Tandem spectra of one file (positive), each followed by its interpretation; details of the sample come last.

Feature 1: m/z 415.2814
119.087 [9] C9H11+
123.116 [4] C9H15+
133.099 [4]
147.116 [9] C11H15+
149.131 [6]
161.131 [6]
181.123 [4] C11H17O2+
185.130 [4]
199.146 [4]
215.180 [8] C16H23+
255.207 [4]
275.201 [4] C18H27O2+
355.265 [7] C24H35O2+ (H5NaO2 lost)
357.280 [22] C24H37O2+ (H3NaO2 lost)
358.278 [4]
397.305 [4]
413.266 [51]
415.280 [100] C24H40NaO4+ (precursor)
Interpretation: Composition C24H40NaO4+; not identified further. (p = 1.00). Eluted at 6.4 min.

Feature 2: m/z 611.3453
108.080 [8] C7H10N+
150.092 [23] C9H12NO+
151.094 [13]
168.102 [100] C9H14NO2+
169.105 [10]
180.104 [43]
181.105 [6]
194.082 [7] C10H12NO3+
273.156 [8] C11H21N4O4+
275.177 [35]
276.177 [10] C13H26NO5+
293.187 [54]
294.190 [15]
295.190 [6]
305.187 [9]
319.166 [9]
427.135 [6]
486.259 [12]
Interpretation: Likely formula C33H46N4O7 ([M+H]+, ion C33H47N4O7+). (p = 0.81). Eluted at 4.6 min.

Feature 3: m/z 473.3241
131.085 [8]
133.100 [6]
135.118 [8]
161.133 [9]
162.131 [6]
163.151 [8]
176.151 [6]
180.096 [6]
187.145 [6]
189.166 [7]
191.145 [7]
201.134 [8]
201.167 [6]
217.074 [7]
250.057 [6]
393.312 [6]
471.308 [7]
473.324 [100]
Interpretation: Tentative composition C29H45O5+. A better scan would help confirm this. Eluted at 4.8 min.

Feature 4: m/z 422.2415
108.080 [8] C7H10N+
130.064 [100] C9H8N+
131.067 [8]
150.092 [3]
168.101 [35] C9H14NO2+
169.104 [4]
180.101 [32] C10H14NO2+
181.105 [4]
275.173 [4] C16H23N2O2+
293.184 [9] C16H25N2O3+
Interpretation: Likely formula C25H31N3O3 ([M+H]+, ion C25H32N3O3+). (p = 0.89). Eluted at 5.2 min.

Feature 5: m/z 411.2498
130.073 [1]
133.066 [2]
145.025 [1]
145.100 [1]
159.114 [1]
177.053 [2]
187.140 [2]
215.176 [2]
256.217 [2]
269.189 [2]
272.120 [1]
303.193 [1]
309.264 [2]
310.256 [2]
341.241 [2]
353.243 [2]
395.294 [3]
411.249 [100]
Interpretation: Composition C24H36NaO4+; not identified further. This ion alone may not settle the call. Eluted at 5.9 min.

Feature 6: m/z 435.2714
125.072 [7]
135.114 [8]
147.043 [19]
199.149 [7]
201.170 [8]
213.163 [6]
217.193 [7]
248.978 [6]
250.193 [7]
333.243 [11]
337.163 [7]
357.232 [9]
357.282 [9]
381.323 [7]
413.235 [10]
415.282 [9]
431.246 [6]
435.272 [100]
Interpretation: By mass alone: 125.072 C6H9N2O+. No confident formula. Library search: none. Eluted at 6.4 min.

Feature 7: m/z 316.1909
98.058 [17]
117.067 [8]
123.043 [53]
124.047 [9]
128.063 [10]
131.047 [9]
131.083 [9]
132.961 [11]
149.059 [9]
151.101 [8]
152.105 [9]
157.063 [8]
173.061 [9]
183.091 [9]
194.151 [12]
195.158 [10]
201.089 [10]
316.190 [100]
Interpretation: Tentative composition C19H26NO3+. Eluted at 5.0 min.

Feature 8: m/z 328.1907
91.057 [11]
103.054 [39] C8H7+
104.058 [8]
107.087 [7]
131.048 [100] C9H7O+
132.052 [10]
135.043 [69] C8H7O2+
135.116 [11] C10H15+
149.098 [9]
152.106 [11] C9H14NO+
161.060 [30] C10H9O2+
167.130 [12]
175.151 [8]
189.164 [8] C14H21+
208.178 [7]
208.206 [8]
229.135 [7]
275.153 [8]
Interpretation: Tentative composition C20H26NO3+. (p = 0.83). Eluted at 7.0 min.

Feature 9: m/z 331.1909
165.090 [10] C10H13O2+
169.102 [11] C13H13+
173.060 [31] C11H9O2+
183.081 [11] C13H11O+
191.106 [34] C12H15O2+
197.096 [24] C14H13O+
203.106 [11] C13H15O2+
215.107 [100] C14H15O2+
216.109 [14]
217.119 [11]
225.128 [26] C16H17O+
229.123 [18] C15H17O2+
243.137 [23] C16H19O2+ (C4H8O2 lost)
245.153 [10] C16H21O2+ (C4H6O2 lost)
267.175 [46] C19H23O+ (CH2O2 + H2O lost)
271.168 [11] C18H23O2+ (C2H4O2 lost)
285.184 [51] C19H25O2+ (CH2O2 lost)
286.186 [12]
Interpretation: Tentatively CC(C)c1cc(O)c2c(c1O)C1CC3C(C)(C)CCCC23C(=O)O1 or a related isomer (C20H26O4, [M+H]+). (p = 0.51). Eluted at 6.6 min.
Ranked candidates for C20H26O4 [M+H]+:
Carnosol, CC(C)c1cc2c(c(O)c1O)C13CCCC(C)(C)C1CC2OC3=O (30%)
CC(C)c1cc2c(c(O)c1O)C1C3CCC(C)(C)C1CC2OC3=O (5%)
CC(C)c1cc(O)c2c(c1O)C1CC3C(C)(C)CCCC23C(=O)O1 (4%)
CC(C)C1=CC(=O)C2=C(CCC3C(C)(C)CCCC23C(=O)O)C1=O (3%)
other (58%)

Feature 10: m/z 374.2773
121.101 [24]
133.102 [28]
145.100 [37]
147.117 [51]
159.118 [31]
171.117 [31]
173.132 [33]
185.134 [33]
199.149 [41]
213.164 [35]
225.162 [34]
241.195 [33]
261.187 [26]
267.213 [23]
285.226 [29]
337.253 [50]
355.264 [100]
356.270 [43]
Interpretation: By mass alone: 159.118 C12H15+, 147.117 C11H15+, 133.102 C10H13+. Candidate ion formulas, none certain: C22H36N3O2+ 0.23. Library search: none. Eluted at 6.0 min.

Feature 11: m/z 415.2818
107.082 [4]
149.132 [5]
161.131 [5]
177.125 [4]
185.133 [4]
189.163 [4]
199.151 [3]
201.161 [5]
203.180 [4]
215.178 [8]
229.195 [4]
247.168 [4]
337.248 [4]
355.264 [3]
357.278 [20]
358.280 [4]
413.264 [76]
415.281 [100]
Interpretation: Composition C24H40NaO4+; not identified further. Eluted at 6.3 min.

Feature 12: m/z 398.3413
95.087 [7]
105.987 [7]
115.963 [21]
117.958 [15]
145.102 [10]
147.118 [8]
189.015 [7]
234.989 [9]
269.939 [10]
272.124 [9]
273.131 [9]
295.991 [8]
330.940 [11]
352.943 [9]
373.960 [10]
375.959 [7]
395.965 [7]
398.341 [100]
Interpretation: Composition C27H44NO+; not identified further. This ion alone may not settle the call. Eluted at 4.9 min.

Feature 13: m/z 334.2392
107.085 [3] C8H11+
112.076 [6] C6H10NO+
123.044 [36] C7H7O2+
124.047 [7]
126.092 [2] C7H12NO+
137.059 [2] C8H9O2+
149.062 [3]
151.075 [2] C9H11O2+
154.120 [3]
156.136 [2]
162.052 [1]
163.077 [2] C10H11O2+
167.092 [1]
167.187 [2]
189.095 [2]
224.201 [5] C14H26NO+
265.133 [2]
334.239 [100] C20H32NO3+ (precursor)
Interpretation: Tentative composition C20H32NO3+. (p = 0.54). Eluted at 6.0 min.

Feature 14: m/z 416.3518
105.069 [4] C8H9+
107.084 [5]
114.090 [5] C6H12NO+
119.087 [4]
131.086 [4] C10H11+
133.099 [6]
147.119 [8]
161.133 [23] C12H17+
162.135 [5]
253.193 [5]
255.211 [14] C19H27+
256.216 [5]
271.127 [5]
273.223 [16] C19H29O+
274.224 [10]
398.343 [21] C27H44NO+ (H2O lost)
399.342 [6]
416.352 [100] C27H46NO2+ (precursor)
Interpretation: Tentatively Tomatidine, CC1CCC2(NC1)OC1CC3C4CCC5CC(O)CCC5(C)C4CCC3(C)C1C2C (C27H45NO2, [M+H]+). (p = 0.58). Eluted at 4.9 min.
Ranked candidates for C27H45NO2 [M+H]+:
Tomatidine, CC1CCC2(NC1)OC1CC3C4CCC5CC(O)CCC5(C)C4CCC3(C)C1C2C (58%)
Teinemine, CC1CCC(C(C)C2C(O)CC3C4CC=C5CC(O)CCC5(C)C4CCC32C)NC1 (6%)
C=C(CN)CCC1OC2CC3C4CCC5CC(O)CCC5(C)C4CCC3(C)C2C1C (5%)
other (31%)

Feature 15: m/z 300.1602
112.076 [16] C6H10NO+
115.052 [12]
134.099 [12]
138.091 [11] C8H12NO+
141.070 [100] C11H9+
142.075 [16]
152.105 [14] C9H14NO+
165.061 [11]
169.066 [82] C12H9O+
170.070 [11]
176.145 [11]
187.075 [13] C12H11O2+
189.087 [13]
197.059 [17] C13H9O2+
198.070 [11]
204.964 [14]
215.070 [19] C13H11O3+ (C5H11N lost)
215.113 [13]
Interpretation: Tentatively O=C(C=CC=CC=Cc1ccc(O)c(O)c1)N1CCCCC1 (C18H21NO3, [M+H]+). A better scan would help confirm this. (p = 0.62). Eluted at 4.8 min.
Ranked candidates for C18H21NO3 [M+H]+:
O=C(C=CC=CC=Cc1ccc(O)c(O)c1)N1CCCCC1 (62%)
other (38%)

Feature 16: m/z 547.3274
255.149 [32] C16H19N2O+
256.153 [6]
362.221 [4]
422.244 [100]
423.246 [29]
424.250 [5]
547.327 [22] C32H43N4O4+ (precursor)
Interpretation: Likely formula C32H42N4O4 ([M+H]+, ion C32H43N4O4+). (p = 0.80). Eluted at 5.0 min.

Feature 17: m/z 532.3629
123.119 [13]
147.120 [15]
161.098 [21]
161.134 [29]
293.177 [13] C17H25O4+
297.220 [33] C21H29O+
315.232 [54] C21H31O2+
316.233 [14]
425.309 [42] C28H41O3+
436.319 [14] C29H42NO2+ (C2H8O4 lost)
454.334 [35] C29H44NO3+ (C2H6O3 lost)
466.879 [12]
472.344 [100] C29H46NO4+ (C2H4O2 lost)
473.346 [41]
514.352 [21] C31H48NO5+ (H2O lost)
529.357 [18]
530.350 [13]
532.364 [65] C31H50NO6+ (precursor)
Interpretation: Tentative composition C31H50NO6+. (p = 0.80). Eluted at 4.7 min.

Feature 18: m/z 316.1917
97.065 [6] C6H9O+
112.074 [9] C6H10NO+
121.101 [7] C9H13+
135.044 [100] C8H7O2+
136.047 [9]
139.112 [5] C9H15O+
149.028 [6]
155.083 [6]
168.137 [9] C10H18NO+
183.083 [6]
187.076 [5] C12H11O2+
194.155 [11] C12H20NO+
201.092 [5] C13H13O2+
213.090 [18] C14H13O2+
231.102 [6] C14H15O3+ (C5H11N lost)
261.219 [7]
279.237 [5]
316.191 [9] C19H26NO3+ (precursor)
Interpretation: Tentative composition C19H26NO3+. (p = 0.67). Eluted at 6.6 min.
Ranked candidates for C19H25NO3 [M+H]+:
piperettine, O=C(CCCCC=Cc1ccc2c(c1)OCO2)N1CCCCC1 (24%)
other (76%)

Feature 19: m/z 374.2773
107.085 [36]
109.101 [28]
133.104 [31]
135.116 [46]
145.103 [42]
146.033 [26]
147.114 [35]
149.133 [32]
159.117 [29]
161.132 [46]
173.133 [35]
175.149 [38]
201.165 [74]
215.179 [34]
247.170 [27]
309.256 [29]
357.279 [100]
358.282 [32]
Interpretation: By mass alone: 173.133 C13H17+, 161.132 C12H17+, 159.117 C12H15+, 149.133 C11H17+, 109.101 C8H13+. No confident formula. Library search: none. Eluted at 5.9 min.

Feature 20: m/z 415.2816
107.084 [19]
119.084 [100]
120.088 [17]
135.083 [28]
135.117 [26] C10H15+
145.100 [18]
147.115 [17]
149.131 [17]
159.118 [42] C12H15+
175.150 [19]
185.132 [19]
189.137 [18]
215.181 [24] C16H23+
216.180 [19]
235.173 [17]
357.274 [34] C22H38NaO2+ (C2H2O2 lost)
413.302 [31]
415.281 [73] C24H40NaO4+ (precursor)
Interpretation: Likely formula C24H40O4 ([M+Na]+, ion C24H40NaO4+). (p = 0.70). Eluted at 6.2 min.
Ranked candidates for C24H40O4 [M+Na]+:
Deoxycholic acid, CC(CCC(=O)O)C1CCC2C3CCC4CC(O)CCC4(C)C3CC(O)C12C (11%)
other (89%)

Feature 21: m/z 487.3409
107.084 [23] C8H11+
121.101 [30] C9H13+
159.117 [36] C12H15+
161.133 [39] C12H17+
165.094 [33]
173.132 [26] C13H17+
175.148 [25] C13H19+
180.102 [26]
189.163 [27] C14H21+
199.151 [25]
201.163 [24] C15H21+
213.165 [26] C16H21+
255.212 [31] C19H27+
273.223 [66] C19H29O+
383.295 [39] C26H39O2+
412.322 [38]
430.331 [100]
487.336 [24] C30H47O5+ (precursor)
Interpretation: Tentative composition C30H47O5+. (p = 0.53). Eluted at 5.0 min.

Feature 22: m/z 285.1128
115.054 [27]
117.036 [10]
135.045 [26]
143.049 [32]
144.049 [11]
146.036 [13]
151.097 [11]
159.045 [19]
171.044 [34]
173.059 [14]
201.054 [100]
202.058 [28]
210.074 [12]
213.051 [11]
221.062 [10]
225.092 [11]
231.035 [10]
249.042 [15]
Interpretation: Mass differences fit C2H4O2 to 225.092. No confident formula. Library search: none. Eluted at 5.9 min.

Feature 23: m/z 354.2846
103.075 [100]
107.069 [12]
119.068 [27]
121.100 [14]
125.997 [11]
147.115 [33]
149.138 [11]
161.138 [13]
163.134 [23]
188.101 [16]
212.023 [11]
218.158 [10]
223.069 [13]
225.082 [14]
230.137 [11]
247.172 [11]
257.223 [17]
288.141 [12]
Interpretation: By mass alone: 107.069 C4H11O3+. No confident formula. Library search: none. Eluted at 6.2 min.

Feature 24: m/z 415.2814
121.101 [19] C9H13+
133.100 [12] C10H13+
135.117 [25] C10H15+
145.097 [16]
147.115 [25]
149.132 [18] C11H17+
159.117 [16] C12H15+
161.132 [38] C12H17+
163.147 [15]
175.147 [14] C13H19+
201.162 [19]
215.178 [26]
247.166 [14] C14H24NaO2+
261.184 [19]
357.278 [82]
358.282 [27]
397.268 [14] C24H38NaO3+ (H2O lost)
415.281 [100] C24H40NaO4+ (precursor)
Interpretation: [M+Na]+ of C24H40O4; probably ChenoDeoxyCholic acid, CC(CCC(=O)O)C1CCC2C3C(O)CC4CC(O)CCC4(C)C3CCC12C or a near isomer. (p = 0.87). Eluted at 5.7 min.
Ranked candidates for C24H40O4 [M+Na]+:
Deoxycholic acid, CC(CCC(=O)O)C1CCC2C3CCC4CC(O)CCC4(C)C3CC(O)C12C (30%)
ChenoDeoxyCholic acid, CC(CCC(=O)O)C1CCC2C3C(O)CC4CC(O)CCC4(C)C3CCC12C (8%)
CC(CCC(=O)O)C1CCC2C3CCC4CC(O)CCC4(C)C3C(O)CC12C (5%)
CC(CCC(=O)O)C1CC(O)C2C3CCC4CC(O)CCC4(C)C3CCC12C (3%)
other (54%)

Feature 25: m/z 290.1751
101.947 [8]
115.056 [13]
117.033 [14] C8H5O+
123.044 [9] C7H7O2+
137.058 [27] C8H9O2+
137.115 [11]
140.107 [23] C8H14NO+
145.029 [80] C9H5O2+
145.890 [9]
149.060 [19] C9H9O2+
150.066 [26]
177.055 [100] C10H9O3+
178.057 [12]
179.008 [10]
203.122 [9]
218.872 [9]
231.140 [10]
290.177 [16] C17H24NO3+ (precursor)
Interpretation: Tentative composition C17H24NO3+. (p = 0.80). Eluted at 5.3 min.

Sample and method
Sample origin: Homo sapiens
MS platform: maXis
Preparation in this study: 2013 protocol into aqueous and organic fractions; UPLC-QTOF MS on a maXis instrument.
Method: organic extract, maXis
Material: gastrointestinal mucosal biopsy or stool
Data set: Human dataset
Tags: Human, Gastrointestinal tract
